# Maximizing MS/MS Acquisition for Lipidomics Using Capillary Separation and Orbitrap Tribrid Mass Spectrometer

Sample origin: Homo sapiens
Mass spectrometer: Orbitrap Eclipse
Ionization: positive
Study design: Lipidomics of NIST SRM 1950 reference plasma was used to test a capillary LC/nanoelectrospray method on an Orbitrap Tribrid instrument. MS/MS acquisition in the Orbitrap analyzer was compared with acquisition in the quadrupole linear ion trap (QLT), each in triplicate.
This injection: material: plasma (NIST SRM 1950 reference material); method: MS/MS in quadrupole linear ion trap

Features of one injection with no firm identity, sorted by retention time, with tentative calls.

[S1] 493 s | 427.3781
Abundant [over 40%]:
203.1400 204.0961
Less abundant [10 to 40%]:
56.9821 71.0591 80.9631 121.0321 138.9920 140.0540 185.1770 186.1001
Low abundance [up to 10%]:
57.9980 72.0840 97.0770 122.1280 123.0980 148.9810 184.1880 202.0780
Ion formula C26H51O4+; adduct and structure open. A better scan would help confirm this. Some main peaks are unassigned, so the spectrum may be mixed.

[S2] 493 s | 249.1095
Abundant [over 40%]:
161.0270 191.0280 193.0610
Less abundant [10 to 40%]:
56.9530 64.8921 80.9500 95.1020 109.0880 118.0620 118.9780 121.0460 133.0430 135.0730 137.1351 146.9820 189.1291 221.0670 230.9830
Ion formula probably C12H18NaO4+.

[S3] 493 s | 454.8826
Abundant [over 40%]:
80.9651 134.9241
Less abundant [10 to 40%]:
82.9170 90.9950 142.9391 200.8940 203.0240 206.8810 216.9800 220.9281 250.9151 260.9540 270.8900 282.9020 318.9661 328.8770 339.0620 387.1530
Likely inorganic or metal-containing ion.

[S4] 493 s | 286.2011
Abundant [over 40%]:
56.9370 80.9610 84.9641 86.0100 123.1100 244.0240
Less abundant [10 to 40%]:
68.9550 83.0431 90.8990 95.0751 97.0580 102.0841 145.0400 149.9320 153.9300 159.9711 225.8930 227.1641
Ion formula probably C15H28NO4+. Some main peaks are unassigned, so the spectrum may be mixed.

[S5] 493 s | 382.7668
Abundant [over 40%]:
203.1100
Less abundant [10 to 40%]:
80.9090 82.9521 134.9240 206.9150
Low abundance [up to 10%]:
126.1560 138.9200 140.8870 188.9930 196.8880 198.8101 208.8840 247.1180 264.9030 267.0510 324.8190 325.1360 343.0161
Likely inorganic or metal-containing ion.

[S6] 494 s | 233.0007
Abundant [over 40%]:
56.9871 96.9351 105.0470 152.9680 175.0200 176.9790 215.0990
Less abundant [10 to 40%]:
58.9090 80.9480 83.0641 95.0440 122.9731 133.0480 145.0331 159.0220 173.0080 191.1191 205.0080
Not annotated.

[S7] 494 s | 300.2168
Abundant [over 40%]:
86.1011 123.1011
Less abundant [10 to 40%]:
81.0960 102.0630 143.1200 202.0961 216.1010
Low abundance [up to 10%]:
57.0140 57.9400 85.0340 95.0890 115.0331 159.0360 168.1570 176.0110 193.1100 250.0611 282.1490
Ion formula probably C16H30NO4+. A better scan would help confirm this. Some main peaks are unassigned, so the spectrum may be mixed.

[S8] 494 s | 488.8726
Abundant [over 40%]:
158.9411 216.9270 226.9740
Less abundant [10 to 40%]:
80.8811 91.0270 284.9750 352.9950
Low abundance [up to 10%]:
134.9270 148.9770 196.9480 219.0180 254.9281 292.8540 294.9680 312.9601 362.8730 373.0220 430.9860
Likely inorganic or metal-containing ion.
